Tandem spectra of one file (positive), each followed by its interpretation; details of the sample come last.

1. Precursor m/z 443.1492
INTENSE, >30%	161.060 [C10H9O2+]
MODERATE, 10-30%	133.065 [C9H9O+],193.086 [C11H13O3+]
FAINT, <10%	84.043,105.070,122.026,143.059,162.061,175.042,179.109,189.089,197.114 [C6H17N2O5+],207.059,231.102,251.068 [C11H11N2O5+]
Which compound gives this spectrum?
Likely formula C19H26N2O8S ([M+H]+, ion C19H27N2O8S+). Confidence 0.86. tR 3.6 min.
Structure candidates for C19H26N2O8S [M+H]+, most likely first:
- 0.27 N-gamma-glutamyl-S-sinapyl-cysteine, COc1cc(C=CCSCC(NC(=O)CCC(N)C(=O)O)C(=O)O)cc(OC)c1O
- 0.73 not listed

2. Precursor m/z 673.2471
INTENSE, >30%	203.053 [C6H12NaO6+],673.247 [C32H42NaO14+ (precursor)]
MODERATE, 10-30%	449.196,493.183 [C26H30NaO8+],629.257 [C31H42NaO12+ (CO2 lost)]
FAINT, <10%	127.039 [C6H7O3+],159.000,161.061 [C10H9O2+],204.055,219.017,367.187,397.161,397.197,415.174 [C21H28NaO7+],425.195 [C23H30NaO6+],427.202,450.199,467.206,483.175,494.187,511.196 [C26H32NaO9+],512.196,543.187,587.180,588.187,599.253,611.250 [C31H40NaO11+ (CH2O3 lost)],630.258
Best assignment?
[M+Na]+ of C32H42O14; a weak lead is CC1(C)OC2CC(=O)OCC23C1CC(=O)C1(C)C3CCC(C)(C(OC2OC(CO)C(O)C(O)C2O)c2ccoc2)C12OC2C(=O)O or something close to it. Confidence 0.55. tR 3.7 min.
Structure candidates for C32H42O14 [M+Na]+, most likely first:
- 0.55 CC1(C)OC2CC(=O)OCC23C1CC(=O)C1(C)C3CCC(C)(C(OC2OC(CO)C(O)C(O)C2O)c2ccoc2)C12OC2C(=O)O
- 0.05 Ichangin 4-glucoside, CC(C)(O)C1CC(=O)C2(C)C(CCC3(C)C(c4ccoc4)OC(=O)C4OC432)C12COC(=O)CC2OC1OC(CO)C(O)C(O)C1O
- 0.40 not listed

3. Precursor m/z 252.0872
INTENSE, >30%	120.081 [C8H10N+],146.060 [C9H8NO+]
MODERATE, 10-30%	103.056 [C8H7+],188.072 [C11H10NO2+ (CH2O2 + H2O lost)]
FAINT, <10%	93.071,118.065 [C8H8N+],121.085,128.052,206.083
Identity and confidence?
[M+H]+ of C12H13NO5; best candidate, uncertain: n-carboxyacetyl-d-phenylalanine, O=C(O)CC(=O)NC(Cc1ccccc1)C(=O)O. Confidence 0.52. tR 3.2 min.
Structure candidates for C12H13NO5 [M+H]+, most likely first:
- 0.52 n-carboxyacetyl-d-phenylalanine, O=C(O)CC(=O)NC(Cc1ccccc1)C(=O)O
- 0.48 not listed

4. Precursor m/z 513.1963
INTENSE, >30%	103.039 [C4H7O3+],127.040 [C6H7O3+],145.049 [C6H9O4+],271.081 [C12H15O7+]
MODERATE, 10-30%	97.029 [C5H5O2+],128.044,187.061 [C8H11O5+],229.120,247.134 [C15H19O3+],265.147,289.095,470.237,511.183,513.196 [C24H33O12+ (precursor)]
FAINT, <10%	85.029 [C4H5O2+],99.045 [C5H7O2+],109.028 [C6H5O2+],163.062,177.054 [C10H9O3+],187.116,189.090,199.116,203.110,205.068,207.103 [C12H15O3+],313.092 [C14H17O8+],415.115,433.140
Which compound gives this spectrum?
Likely formula C24H32O12 ([M+H]+, ion C24H33O12+). A better scan would help confirm this. Confidence 0.73. tR 3.3 min.

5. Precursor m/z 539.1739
INTENSE, >30%	539.174 [C23H32NaO13+ (precursor)]
MODERATE, 10-30%	232.071 [C11H13NaO4+•],329.085 [C12H18NaO9+],477.173 [C22H30NaO10+ (CH2O3 lost)]
FAINT, <10%	127.041,140.048,169.048 [C6H10NaO4+],185.043 [C6H10NaO5+],201.164 [C15H21+],219.174,233.078,251.145 [C18H19O+],267.080,269.060,311.075 [C12H16NaO8+],313.089 [C12H18NaO8+],323.173 [C14H27O8+],330.088,340.194,341.197 [C18H29O6+],358.208,387.134,395.132 [C17H24NaO9+],437.144,478.178,479.152 [C21H28NaO11+ (C2H4O2 lost)],480.154,508.150
Identity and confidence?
[M+Na]+ of C23H32O13; a weak lead is COc1cc(C=CCO)cc(OC)c1OC1OC(COC(=O)CC(C)(O)CC(=O)O)C(O)C(O)C1O or something close to it. Confidence 0.54. tR 3.4 min.
Structure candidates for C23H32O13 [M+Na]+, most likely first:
- 0.54 COc1cc(C=CCO)cc(OC)c1OC1OC(COC(=O)CC(C)(O)CC(=O)O)C(O)C(O)C1O
- 0.46 not listed

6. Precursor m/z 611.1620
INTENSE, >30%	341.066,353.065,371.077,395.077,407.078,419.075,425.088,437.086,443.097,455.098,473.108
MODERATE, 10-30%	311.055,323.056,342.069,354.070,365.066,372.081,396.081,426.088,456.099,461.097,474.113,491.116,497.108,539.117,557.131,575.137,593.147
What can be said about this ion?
Composition C27H31O16+; not identified further. tR 3.2 min.

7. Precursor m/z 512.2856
INTENSE, >30%	512.286 [C26H42NO9+ (precursor)]
MODERATE, 10-30%	350.235 [C20H32NO4+]
FAINT, <10%	332.221,351.233 [C24H31O2+]
Identity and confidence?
Likely formula C26H41NO9 ([M+H]+, ion C26H42NO9+). A better scan would help confirm this. Confidence 0.72. tR 2.4 min.

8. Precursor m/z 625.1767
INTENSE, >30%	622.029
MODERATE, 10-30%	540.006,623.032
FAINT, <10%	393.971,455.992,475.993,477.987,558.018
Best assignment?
Composition C28H33O16+; not identified further. Much of the strong signal is not assigned to this ion. tR 3.5 min.

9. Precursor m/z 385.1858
INTENSE, >30%	145.029 [C9H5O2+],177.056 [C10H9O3+]
MODERATE, 10-30%	147.044 [C9H7O2+],149.061 [C9H9O2+],177.128 [C12H17O+],178.060,205.122 [C13H17O2+]
FAINT, <10%	117.035,131.088,135.118 [C10H15+],146.031,159.081 [C11H11O+],159.115,161.098,163.110,175.040 [C10H7O3+],177.090,187.115,189.128 [C13H17O+],205.088,207.065 [C11H11O4+],207.136,223.133 [C13H19O3+],225.148 [C13H21O3+]
What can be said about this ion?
Ion formula probably C19H29O8+. Confidence 0.56. tR 3.4 min.

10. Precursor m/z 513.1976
INTENSE, >30%	187.111 [C13H15O+],201.129 [C14H17O+],229.124 [C15H17O2+],247.133 [C15H19O3+]
MODERATE, 10-30%	109.030 [C6H5O2+],121.065 [C8H9O+],135.081 [C9H11O+],149.097 [C10H13O+],163.078,173.134 [C13H17+],177.056 [C10H9O3+],191.073,205.124 [C13H17O2+],219.139 [C14H19O2+],230.125,248.137
FAINT, <10%	127.041,137.060 [C8H9O2+],145.029 [C9H5O2+],147.046,157.104,159.030 [C6H7O5+],159.114,160.087,173.096,202.130,211.110,337.052
Which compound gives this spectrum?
Likely formula C24H32O12 ([M+H]+, ion C24H33O12+). Confidence 0.88. tR 4.2 min.

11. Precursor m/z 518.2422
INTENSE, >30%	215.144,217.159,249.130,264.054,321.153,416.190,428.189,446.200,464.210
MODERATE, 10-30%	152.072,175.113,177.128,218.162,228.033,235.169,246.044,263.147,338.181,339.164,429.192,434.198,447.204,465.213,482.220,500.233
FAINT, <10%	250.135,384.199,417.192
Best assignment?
Precursor loses H2O to 500.233, 3 H2O to 464.210, C6H12O6 to 338.181. Fragments with one fitting formula: 152.072 C8H10NO2+. tR 3.6 min.

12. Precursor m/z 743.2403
INTENSE, >30%	271.061 [C15H11O5+],273.077 [C15H13O5+],433.114 [C21H21O10+],595.166 [C27H31O15+]
MODERATE, 10-30%	272.064,274.081,434.117
FAINT, <10%	85.029,129.054,145.049,147.066 [C6H11O4+],153.018,195.032,219.029,297.078,315.089 [C17H15O6+],339.086,383.111,401.128,435.128,436.126,596.165,597.165,699.331,741.227
What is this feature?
Likely formula C33H42O19 ([M+H]+, ion C33H43O19+). Confidence 0.88. tR 3.5 min.
Structure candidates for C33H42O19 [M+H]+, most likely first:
- 0.08 CC1OC(OCC2OC(Oc3cc(O)c4c(c3)OC(c3ccc(OC5OC(CO)C(O)C(O)C5O)cc3)CC4=O)C(O)C(O)C2O)C(O)C(O)C1O
- 0.08 CC1OC(OC2C(Oc3cc(O)c4c(c3)OC(c3ccc(O)cc3)CC4=O)OC(COC3OC(CO)C(O)C(O)C3O)C(O)C2O)C(O)C(O)C1O (in silico)
- 0.06 CC1OC(OC2C(Oc3cc(O)c4c(c3)OC(c3ccc(O)cc3)CC4=O)OC(CO)C(O)C2O)C(O)C(O)C1OC1OC(CO)C(O)C(O)C1O
- 0.04 CC1OC(OC2C(Oc3cc(O)c4c(c3)OC(c3ccc(OC5OC(CO)C(O)C(O)C5O)cc3)CC4=O)OC(CO)C(O)C2O)C(O)C(O)C1O
- 0.74 not listed

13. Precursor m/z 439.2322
INTENSE, >30%	397.186 [C18H30NaO8+ (C3H6 lost)],439.232 [C21H36NaO8+ (precursor)]
MODERATE, 10-30%	203.052 [C6H12NaO6+],437.217
FAINT, <10%	85.028 [C4H5O2+],127.039 [C6H7O3+],177.059,201.040 [C8H9O6+],245.061,259.169 [C15H24NaO2+],261.186 [C17H25O2+],277.141 [C14H22NaO4+],285.097 [C13H17O7+],289.053,355.174 [C16H28NaO7+ (C5H8O lost)],398.180
Best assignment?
Ion formula probably C21H36NaO8+. A better scan would help confirm this. Confidence 0.69. tR 4.2 min.

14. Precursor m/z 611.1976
INTENSE, >30%	303.087 [C16H15O6+]
MODERATE, 10-30%	153.019 [C7H5O4+],304.090
FAINT, <10%	85.029 [C4H5O2+],129.055 [C6H9O3+],177.055 [C10H9O3+],179.034,195.029 [C9H7O5+],263.056 [C13H11O6+],305.092,345.097,413.124
What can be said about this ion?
[M+H]+ of C28H34O15; a weak lead is Hesperidin, COc1ccc(C2CC(=O)c3c(O)cc(OC4OC(COC5OC(C)C(O)C(O)C5O)C(O)C(O)C4O)cc3O2)cc1O or something close to it. Class: Flavonoids. Confidence 0.52. tR 4.1 min.
Structure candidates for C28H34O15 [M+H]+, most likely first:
- 0.52 Hesperidin, COc1ccc(C2CC(=O)c3c(O)cc(OC4OC(COC5OC(C)C(O)C(O)C5O)C(O)C(O)C4O)cc3O2)cc1O
- 0.15 Neohesperidin, COc1ccc(C2CC(=O)c3c(O)cc(OC4OC(CO)C(O)C(O)C4OC4OC(C)C(O)C(O)C4O)cc3O2)cc1O
- 0.33 not listed

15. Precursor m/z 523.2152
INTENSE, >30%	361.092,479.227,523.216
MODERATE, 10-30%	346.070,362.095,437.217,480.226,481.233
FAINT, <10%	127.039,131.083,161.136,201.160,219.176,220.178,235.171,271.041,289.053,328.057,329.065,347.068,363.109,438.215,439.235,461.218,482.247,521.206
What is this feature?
Ion formula probably C24H36NaO11+. tR 4.0 min.

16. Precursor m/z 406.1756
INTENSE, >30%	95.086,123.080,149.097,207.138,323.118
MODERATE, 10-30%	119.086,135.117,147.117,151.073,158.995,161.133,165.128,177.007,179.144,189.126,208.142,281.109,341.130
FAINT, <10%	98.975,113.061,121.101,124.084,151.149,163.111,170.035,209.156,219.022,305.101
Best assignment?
Fragments with one fitting formula: 161.133 C12H17+, 151.149 C11H19+, 149.097 C10H13O+, 147.117 C11H15+, 135.117 C10H15+, 119.086 C9H11+, 95.086 C7H11+. tR 3.2 min.

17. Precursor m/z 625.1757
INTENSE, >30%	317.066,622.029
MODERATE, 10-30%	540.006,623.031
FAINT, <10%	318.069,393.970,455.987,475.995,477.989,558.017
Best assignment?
Composition C28H33O16+; not identified further. Much of the strong signal is not assigned to this ion. tR 4.0 min.

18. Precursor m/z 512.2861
INTENSE, >30%	512.286 [C26H42NO9+ (precursor)]
MODERATE, 10-30%	140.069,350.233 [C20H32NO4+]
FAINT, <10%	145.052,247.152,314.215,332.222 [C20H30NO3+],333.230,351.226,397.143,494.275 [C26H40NO8+ (H2O lost)]
What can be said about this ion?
Likely formula C26H41NO9 ([M+H]+, ion C26H42NO9+). A better scan would help confirm this. Confidence 0.75. tR 2.8 min.

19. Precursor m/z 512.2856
INTENSE, >30%	512.287 [C26H42NO9+ (precursor)]
MODERATE, 10-30%	350.234 [C20H32NO4+]
FAINT, <10%	351.240
What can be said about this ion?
Likely formula C26H41NO9 ([M+H]+, ion C26H42NO9+). A better scan would help confirm this. Confidence 0.74. tR 2.4 min.

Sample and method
Source given for the study: food metagenome
MS platform: maXis
Study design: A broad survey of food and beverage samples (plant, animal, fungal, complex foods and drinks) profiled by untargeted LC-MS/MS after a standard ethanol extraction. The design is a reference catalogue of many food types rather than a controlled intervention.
Run details: method: C18 reverse phase UHPLC, ESI positive, Bruker maXis impact HD; material: Orange_raw; setting: solid material, frozen; food category: food_source_plant; extract: ethanol-water (19:1)
Title: GFOP - Food - Beverage - Data set 1
Accession: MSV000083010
